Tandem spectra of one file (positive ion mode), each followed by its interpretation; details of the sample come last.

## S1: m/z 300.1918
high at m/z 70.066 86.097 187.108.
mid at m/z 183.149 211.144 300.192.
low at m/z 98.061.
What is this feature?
Ion C14H26N3O4+, likely [M+H]+ of C14H25N3O4; structure open. Eluted at 397 s.
Candidates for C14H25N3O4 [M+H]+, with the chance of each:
Ile-Pro-Ala, CCC(C)C(N)C(=O)N1CCCC1C(=O)NC(C)C(=O)O, p=0.16
Leu-Pro-Ala, CC(C)CC(N)C(=O)N1CCCC1C(=O)NC(C)C(=O)O, p=0.11
other, p=0.73
Fragment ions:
300.192 precursor
211.144 C11H19N2O2+ loss of C3H7NO2
187.108 C8H15N2O3+
183.149 C10H19N2O+
86.097 C5H12N+
70.066 C4H8N+

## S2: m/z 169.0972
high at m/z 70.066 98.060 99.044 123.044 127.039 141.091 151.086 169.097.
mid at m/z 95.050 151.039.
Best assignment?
Ion C8H13N2O2+, likely [M+H]+ of C8H12N2O2; structure open. Eluted at 399 s.
Candidates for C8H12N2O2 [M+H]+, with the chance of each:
Cyclo(-Ala-Pro), CC1N=C(O)C2CCCN2C1=O, p=0.55
N-prop-2-enoylpyrrolidine-2-carboxamide, C=CC(=O)NC(=O)C1CCCN1, p=0.04
other, p=0.41
Fragment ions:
169.097 precursor
151.086 C8H11N2O+ loss of H2O
123.044 C7H7O2+ loss of CH6N2
99.044 C5H7O2+ loss of C3H6N2
98.060 C5H8NO+ loss of C3H5NO
95.050 C6H7O+ loss of C2H6N2O
70.066 C4H8N+ loss of C4H5NO2

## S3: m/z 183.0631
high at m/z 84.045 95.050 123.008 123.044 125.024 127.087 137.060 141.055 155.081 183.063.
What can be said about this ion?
Small ions: 141.055 C7H9O3+, 125.024 C6H5O3+. No confident formula. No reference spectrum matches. Eluted at 400 s.

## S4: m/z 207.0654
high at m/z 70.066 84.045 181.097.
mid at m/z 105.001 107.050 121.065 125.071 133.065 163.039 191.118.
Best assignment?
Losses from the precursor: C2H2O3 to 133.065. Small ions: 125.071 C6H9N2O+, 121.065 C8H9O+, 107.050 C7H7O+, 84.045 C4H6NO+. No confident formula. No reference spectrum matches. Eluted at 401 s.

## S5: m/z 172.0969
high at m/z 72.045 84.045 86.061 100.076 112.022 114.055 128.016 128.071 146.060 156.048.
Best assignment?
Ion C8H14NO3+, likely [M+H]+ of C8H13NO3; structure open. Eluted at 402 s.
Fragment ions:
128.071 C6H10NO2+ loss of C2H4O
114.055 C5H8NO2+ loss of C3H6O
100.076 C5H10NO+ loss of C3H4O2
86.061 C4H8NO+ loss of C4H6O2
84.045 C4H6NO+ loss of C4H8O2
72.045 C3H6NO+

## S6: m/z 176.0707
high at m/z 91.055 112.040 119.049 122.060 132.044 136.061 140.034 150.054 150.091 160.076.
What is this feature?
Ion C10H10NO2+, likely [M+H]+ of C10H9NO2; structure open. Eluted at 402 s.
Fragment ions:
132.044 C8H6NO+ loss of C2H4O
122.060 C7H8NO+ loss of C3H2O
119.049 C8H7O+ loss of C2H3NO
112.040 C5H6NO2+ loss of C5H4
91.055 C7H7+ loss of C3H3NO2

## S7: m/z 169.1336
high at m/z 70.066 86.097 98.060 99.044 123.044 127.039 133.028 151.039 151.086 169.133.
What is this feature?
Ion formula probably C9H17N2O+. This scan alone may not settle the call. Eluted at 403 s.

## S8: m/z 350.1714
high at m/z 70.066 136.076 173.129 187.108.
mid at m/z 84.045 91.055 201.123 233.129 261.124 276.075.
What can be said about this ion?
[M+H]+ of C17H23N3O5; a weak lead is Tyr-Pro-Ala, CC(NC(=O)C1CCCN1C(=O)C(N)Cc1ccc(O)cc1)C(=O)O or something close to it. Eluted at 403 s.
Candidates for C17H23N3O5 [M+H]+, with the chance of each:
Tyr-Pro-Ala, CC(NC(=O)C1CCCN1C(=O)C(N)Cc1ccc(O)cc1)C(=O)O, p=0.62
other, p=0.38
Fragment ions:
261.124 C14H17N2O3+ loss of C3H7NO2
233.129 C13H17N2O2+
201.123 C9H17N2O3+
187.108 C8H15N2O3+
173.129 C8H17N2O2+
136.076 C8H10NO+
91.055 C7H7+
84.045 C4H6NO+
70.066 C4H8N+

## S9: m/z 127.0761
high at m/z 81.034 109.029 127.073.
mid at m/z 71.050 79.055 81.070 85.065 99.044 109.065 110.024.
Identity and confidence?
Losses from the precursor: H2O to 109.065, CH2O2 to 81.070, C2H6O to 81.034. Small ions: 109.065 C7H9O+, 99.044 C5H7O2+, 85.065 C5H9O+, 81.070 C6H9+, 81.034 C5H5O+, 79.055 C6H7+. No confident formula. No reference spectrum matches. Eluted at 405 s.

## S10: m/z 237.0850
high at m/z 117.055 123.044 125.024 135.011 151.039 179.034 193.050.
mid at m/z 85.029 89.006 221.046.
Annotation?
Small ions: 151.039 C8H7O3+, 125.024 C6H5O3+, 123.044 C7H7O2+, 117.055 C5H9O3+, 85.029 C4H5O2+. No confident formula. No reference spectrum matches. Eluted at 408 s.

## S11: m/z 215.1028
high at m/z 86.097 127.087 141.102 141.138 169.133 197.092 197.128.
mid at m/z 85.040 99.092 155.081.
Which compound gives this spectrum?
Ion C9H15N2O4+, likely [M+H]+ of C9H14N2O4; structure open. Eluted at 409 s.
Fragment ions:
197.092 C9H13N2O3+ loss of H2O
155.081 C7H11N2O2+ loss of C2H4O2
141.102 C7H13N2O+ loss of C2H2O3
127.087 C6H11N2O+ loss of C3H4O3
99.092 C5H11N2+
86.097 C5H12N+
85.040 C3H5N2O+

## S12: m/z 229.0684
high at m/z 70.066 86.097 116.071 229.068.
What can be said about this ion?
No confident formula. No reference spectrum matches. Eluted at 409 s.

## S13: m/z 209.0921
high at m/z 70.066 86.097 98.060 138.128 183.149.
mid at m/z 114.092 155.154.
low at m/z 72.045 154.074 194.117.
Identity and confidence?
Ion formula probably C10H13N2O3+. Eluted at 409 s.

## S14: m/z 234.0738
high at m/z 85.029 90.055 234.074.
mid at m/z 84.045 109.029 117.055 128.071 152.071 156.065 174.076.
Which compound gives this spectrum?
Ion formula probably C10H13NNaO4+. This ion alone may not settle the call. Eluted at 410 s.
Fragment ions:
234.074 precursor
174.076 C7H12NO4+ loss of C3HNa
156.065 C7H10NO3+ loss of C3H3NaO
152.071 C8H10NO2+ loss of C2H3NaO2
128.071 C6H10NO2+
117.055 C5H9O3+
109.029 C6H5O2+
90.055 C3H8NO2+
85.029 C4H5O2+
84.045 C4H6NO+

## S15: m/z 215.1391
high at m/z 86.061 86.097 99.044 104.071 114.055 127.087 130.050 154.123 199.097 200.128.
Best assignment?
Ion C10H19N2O3+, likely [M+H]+ of C10H18N2O3; structure open. Eluted at 411 s.
Fragment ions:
154.123 C9H16NO+ loss of CH3NO2
130.050 C5H8NO3+ loss of C5H11N
127.087 C6H11N2O+ loss of C4H8O2
114.055 C5H8NO2+
104.071 C4H10NO2+
99.044 C5H7O2+
86.097 C5H12N+
86.061 C4H8NO+

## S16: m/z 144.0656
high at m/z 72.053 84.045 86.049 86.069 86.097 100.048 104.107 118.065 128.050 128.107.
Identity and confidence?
The ion is C6H10NO3+. This scan alone may not settle the call. Much of the strong signal is not assigned to this ion. Eluted at 413 s.

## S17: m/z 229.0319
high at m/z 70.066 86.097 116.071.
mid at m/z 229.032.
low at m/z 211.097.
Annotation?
No confident formula. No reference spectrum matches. Eluted at 414 s.

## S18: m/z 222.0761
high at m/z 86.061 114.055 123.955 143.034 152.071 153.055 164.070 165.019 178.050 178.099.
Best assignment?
Ion formula probably C11H12NO4+. Eluted at 416 s.
Candidates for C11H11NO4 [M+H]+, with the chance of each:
COc1ccc2c(c1)OC(C)=C(O)N2C=O, p=0.14
other, p=0.86
Fragment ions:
178.050 C9H8NO3+ loss of C2H4O
165.019 C8H5O4+ loss of C3H7N
164.070 C9H10NO2+ loss of C2H2O2
153.055 C8H9O3+ loss of C3H3NO
152.071 C8H10NO2+ loss of C3H2O2
143.034 C6H7O4+ loss of C5H5N
114.055 C5H8NO2+
86.061 C4H8NO+

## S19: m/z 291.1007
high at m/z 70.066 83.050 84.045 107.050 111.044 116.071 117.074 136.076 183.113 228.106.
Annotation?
Ion formula probably C11H19N2O5S+. Class: Carboxylic acids and derivatives. Eluted at 416 s.
Candidates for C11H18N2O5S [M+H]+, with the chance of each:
CS(=O)CCC(NC=O)C(=O)N1CCCC1C(=O)O (in silico), p=0.13
other, p=0.87
Fragment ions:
183.113 C9H15N2O2+
136.076 C8H10NO+
117.074 C6H13S+
116.071 C5H10NO2+
111.044 C6H7O2+
107.050 C7H7O+
84.045 C4H6NO+
83.050 C5H7O+
70.066 C4H8N+

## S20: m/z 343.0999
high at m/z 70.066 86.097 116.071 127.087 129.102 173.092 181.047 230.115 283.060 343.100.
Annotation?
Losses from the precursor: C6H10O5 to 181.047. Small ions: 173.092 C7H13N2O3+, 129.102 C6H13N2O+, 127.087 C6H11N2O+, 116.071 C5H10NO2+. No confident formula. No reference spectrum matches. Eluted at 417 s.

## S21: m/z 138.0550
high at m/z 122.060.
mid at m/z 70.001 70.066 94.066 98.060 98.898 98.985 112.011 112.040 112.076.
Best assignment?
The ion is C7H8NO2+. Eluted at 422 s.

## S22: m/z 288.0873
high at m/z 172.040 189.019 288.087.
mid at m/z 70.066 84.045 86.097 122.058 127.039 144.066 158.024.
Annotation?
Small ions: 127.039 C6H7O3+, 86.097 C5H12N+, 84.045 C4H6NO+. No confident formula. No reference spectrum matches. Eluted at 423 s.

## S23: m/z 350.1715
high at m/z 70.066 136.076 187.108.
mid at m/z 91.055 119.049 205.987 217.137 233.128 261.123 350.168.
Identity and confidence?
[M+H]+ of C17H23N3O5; a weak lead is Tyr-Pro-Ala, CC(NC(=O)C1CCCN1C(=O)C(N)Cc1ccc(O)cc1)C(=O)O or something close to it. Eluted at 427 s.
Candidates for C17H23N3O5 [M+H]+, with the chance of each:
Tyr-Pro-Ala, CC(NC(=O)C1CCCN1C(=O)C(N)Cc1ccc(O)cc1)C(=O)O, p=0.63
other, p=0.37
Fragment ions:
350.168 precursor
261.123 C14H17N2O3+ loss of C3H7NO2
233.128 C13H17N2O2+
187.108 C8H15N2O3+
136.076 C8H10NO+
119.049 C8H7O+
91.055 C7H7+
70.066 C4H8N+

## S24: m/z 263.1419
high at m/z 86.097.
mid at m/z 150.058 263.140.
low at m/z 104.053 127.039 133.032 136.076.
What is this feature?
Ion C11H23N2O3S+, likely [M+H]+ of C11H22N2O3S; structure open. Class: Carboxylic acids and derivatives. Eluted at 428 s.
Candidates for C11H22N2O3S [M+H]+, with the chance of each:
Leu-met, CSCCC(NC(=O)C(N)CC(C)C)C(=O)O, p=0.17
H-Ile-Met-OH, CCC(C)C(N)C(=O)NC(CCSC)C(=O)O, p=0.07
other, p=0.76
Fragment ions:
263.140 precursor
150.058 C5H12NO2S+
86.097 C5H12N+

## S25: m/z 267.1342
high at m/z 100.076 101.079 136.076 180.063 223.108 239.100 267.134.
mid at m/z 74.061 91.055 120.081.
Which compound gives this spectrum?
Ion formula probably C13H19N2O4+. Eluted at 429 s.
Fragment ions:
267.134 precursor
223.108 C11H15N2O3+ loss of C2H4O
136.076 C8H10NO+
120.081 C8H10N+
100.076 C5H10NO+
91.055 C7H7+
74.061 C3H8NO+

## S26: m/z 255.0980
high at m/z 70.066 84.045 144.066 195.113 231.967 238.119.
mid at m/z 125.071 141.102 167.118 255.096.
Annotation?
Small ions: 167.118 C9H15N2O+, 144.066 C6H10NO3+, 141.102 C7H13N2O+, 125.071 C6H9N2O+, 84.045 C4H6NO+. No confident formula. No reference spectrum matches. Eluted at 430 s.

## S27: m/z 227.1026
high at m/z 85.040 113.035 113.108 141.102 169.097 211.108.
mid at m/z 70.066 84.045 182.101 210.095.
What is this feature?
Ion C10H15N2O4+, likely [M+H]+ of C10H14N2O4; structure open. Class: Carboxylic acids and derivatives. Eluted at 432 s.
Fragment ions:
169.097 C8H13N2O2+ loss of C2H2O2
141.102 C7H13N2O+ loss of C3H2O3
113.108 C6H13N2+
113.035 C4H5N2O2+
85.040 C3H5N2O+
84.045 C4H6NO+
70.066 C4H8N+

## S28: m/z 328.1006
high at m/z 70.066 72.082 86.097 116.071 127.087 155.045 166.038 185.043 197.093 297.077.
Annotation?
Small ions: 155.045 C6H7N2O3+, 127.087 C6H11N2O+, 116.071 C5H10NO2+, 86.097 C5H12N+. No confident formula. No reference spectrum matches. Eluted at 432 s.

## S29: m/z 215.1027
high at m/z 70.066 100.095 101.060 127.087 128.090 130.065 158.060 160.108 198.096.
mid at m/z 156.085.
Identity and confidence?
The ion is C9H15N2O4+. This scan alone may not settle the call. Eluted at 432 s.

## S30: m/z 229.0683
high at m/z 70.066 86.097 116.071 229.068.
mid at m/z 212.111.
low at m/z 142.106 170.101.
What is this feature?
No confident formula. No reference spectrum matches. Eluted at 433 s.

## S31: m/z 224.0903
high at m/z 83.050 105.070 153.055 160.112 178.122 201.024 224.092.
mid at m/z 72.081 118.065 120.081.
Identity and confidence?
Small ions: 153.055 C8H9O3+, 120.081 C8H10N+, 118.065 C8H8N+, 105.070 C8H9+, 83.050 C5H7O+. No confident formula. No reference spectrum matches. Eluted at 433 s.

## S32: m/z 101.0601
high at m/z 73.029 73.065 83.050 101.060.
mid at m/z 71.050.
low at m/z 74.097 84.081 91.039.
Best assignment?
Ion C5H9O2+, likely [M+H]+ of C5H8O2; structure open. Eluted at 434 s.
Candidates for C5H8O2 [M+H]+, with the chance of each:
2(3H)-Furanone, dihydro-3-methyl-, (R)-, CC1CCOC1=O, p=0.04
Gamma-Valerolactone, CC1CCC(=O)O1, p=0.04
1,5-dioxaspiro[3.3]heptane, C1CC2(CCO2)O1, p=0.04
2-ethenyloxetan-2-ol, C=CC1(O)CCO1, p=0.04
Ethyl acrylate, C=CC(=O)OCC, p=0.04
other, p=0.80
Fragment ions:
101.060 precursor
83.050 C5H7O+ loss of H2O
73.065 C4H9O+ loss of CO
73.029 C3H5O2+ loss of C2H4
71.050 C4H7O+ loss of CH2O

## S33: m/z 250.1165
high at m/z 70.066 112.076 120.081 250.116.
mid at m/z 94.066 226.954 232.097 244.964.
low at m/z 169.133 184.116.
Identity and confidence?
Ion C10H17N3NaO3+, likely [M+Na]+ of C10H17N3O3; structure open. Class: Carboxylic acids and derivatives. This ion alone may not settle the call. Eluted at 434 s.
Fragment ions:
250.116 precursor
120.081 C8H10N+
112.076 C6H10NO+
94.066 C6H8N+
70.066 C4H8N+

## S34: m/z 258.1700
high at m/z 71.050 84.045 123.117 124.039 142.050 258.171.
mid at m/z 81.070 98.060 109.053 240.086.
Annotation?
Ion C13H24NO4+, likely [M+H]+ of C13H23NO4; structure open. Eluted at 436 s.
Fragment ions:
258.171 precursor
142.050 C6H8NO3+
124.039 C6H6NO2+
123.117 C9H15+
109.053 C6H7NO+•
98.060 C5H8NO+
84.045 C4H6NO+
81.070 C6H9+
71.050 C4H7O+

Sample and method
Species named by the depositors: Streptomyces
Mass spectrometer: Q Exactive
Study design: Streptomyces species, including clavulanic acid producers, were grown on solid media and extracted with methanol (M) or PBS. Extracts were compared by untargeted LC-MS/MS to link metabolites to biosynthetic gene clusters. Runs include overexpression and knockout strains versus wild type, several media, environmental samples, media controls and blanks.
Extract: methanol
Genotype: wild type
Project: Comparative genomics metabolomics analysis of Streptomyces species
